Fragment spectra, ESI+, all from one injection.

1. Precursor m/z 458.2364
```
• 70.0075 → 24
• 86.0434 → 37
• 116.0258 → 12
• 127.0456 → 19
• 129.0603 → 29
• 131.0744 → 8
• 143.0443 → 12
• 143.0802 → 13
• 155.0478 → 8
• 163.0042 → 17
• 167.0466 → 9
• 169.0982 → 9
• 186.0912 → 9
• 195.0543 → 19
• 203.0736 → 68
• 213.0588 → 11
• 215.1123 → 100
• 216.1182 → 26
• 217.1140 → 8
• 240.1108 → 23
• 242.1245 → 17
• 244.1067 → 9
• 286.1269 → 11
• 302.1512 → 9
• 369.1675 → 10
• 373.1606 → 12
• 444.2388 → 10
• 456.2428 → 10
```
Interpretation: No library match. Formula: undetermined. By mass alone: 143.0443 C5H7N2O3+. Retention time: 2.2 min.

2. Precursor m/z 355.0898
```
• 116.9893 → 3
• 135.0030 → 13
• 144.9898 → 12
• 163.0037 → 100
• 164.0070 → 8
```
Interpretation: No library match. Ranked ion formulas (unconfirmed): C11H20N2O9P+ 0.08. Retention time: 2.0 min.

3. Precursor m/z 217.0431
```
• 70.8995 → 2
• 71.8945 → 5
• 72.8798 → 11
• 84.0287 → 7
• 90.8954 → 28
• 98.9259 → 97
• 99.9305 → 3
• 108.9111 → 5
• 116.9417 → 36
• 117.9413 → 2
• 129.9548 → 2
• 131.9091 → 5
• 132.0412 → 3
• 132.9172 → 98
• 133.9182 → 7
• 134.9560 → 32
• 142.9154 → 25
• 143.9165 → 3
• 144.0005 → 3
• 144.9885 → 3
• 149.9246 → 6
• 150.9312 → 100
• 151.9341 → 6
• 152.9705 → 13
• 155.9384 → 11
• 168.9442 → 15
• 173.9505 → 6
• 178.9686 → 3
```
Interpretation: Likely inorganic or metal-containing ion. Retention time: 2.3 min.

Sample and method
Organism or sample type: Bacteroides vulgatus
Acquired on: impact HD
Study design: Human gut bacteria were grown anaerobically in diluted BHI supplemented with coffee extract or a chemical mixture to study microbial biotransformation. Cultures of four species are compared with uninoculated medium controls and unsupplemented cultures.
Sample: extract: 50% methanol-water; setting: anaerobic; strain: ATCC 8482; treatment: coffee extract; medium: diluted BHI; time: 48 h
Data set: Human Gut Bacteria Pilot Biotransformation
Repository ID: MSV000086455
